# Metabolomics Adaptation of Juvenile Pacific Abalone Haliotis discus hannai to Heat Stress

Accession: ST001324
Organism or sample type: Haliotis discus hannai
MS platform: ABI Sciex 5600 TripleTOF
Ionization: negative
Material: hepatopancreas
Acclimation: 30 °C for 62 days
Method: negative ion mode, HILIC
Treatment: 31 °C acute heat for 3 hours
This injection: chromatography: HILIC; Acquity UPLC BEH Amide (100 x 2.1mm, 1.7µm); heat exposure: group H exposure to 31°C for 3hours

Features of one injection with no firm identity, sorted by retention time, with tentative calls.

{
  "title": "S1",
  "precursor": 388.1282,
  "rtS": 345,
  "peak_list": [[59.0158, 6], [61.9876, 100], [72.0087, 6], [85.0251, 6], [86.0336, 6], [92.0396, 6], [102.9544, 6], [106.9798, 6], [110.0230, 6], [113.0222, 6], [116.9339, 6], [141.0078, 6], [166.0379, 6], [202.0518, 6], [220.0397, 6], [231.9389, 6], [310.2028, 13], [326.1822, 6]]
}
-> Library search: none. No confident formula. Fragments with one fitting formula: 72.0087 C2H2NO2-, 59.0158 C2H3O2-.

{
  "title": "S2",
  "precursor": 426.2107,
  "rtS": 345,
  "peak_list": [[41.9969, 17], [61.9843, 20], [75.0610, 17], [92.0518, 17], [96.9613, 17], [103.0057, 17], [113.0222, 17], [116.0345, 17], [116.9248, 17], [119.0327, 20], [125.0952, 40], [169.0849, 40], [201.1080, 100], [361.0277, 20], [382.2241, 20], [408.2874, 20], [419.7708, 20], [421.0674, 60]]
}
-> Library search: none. No confident formula. Neutral losses: CO2 to 382.2241. Fragments with one fitting formula: 92.0518 C6H6N-.

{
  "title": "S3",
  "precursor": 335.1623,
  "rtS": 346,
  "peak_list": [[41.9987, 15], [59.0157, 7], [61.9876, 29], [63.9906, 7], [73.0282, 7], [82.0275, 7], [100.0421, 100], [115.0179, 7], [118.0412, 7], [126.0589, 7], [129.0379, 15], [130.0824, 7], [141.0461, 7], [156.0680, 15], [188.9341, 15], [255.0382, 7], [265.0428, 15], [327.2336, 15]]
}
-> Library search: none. No confident formula. Fragments with one fitting formula: 100.0421 C4H6NO2-, 59.0157 C2H3O2-.
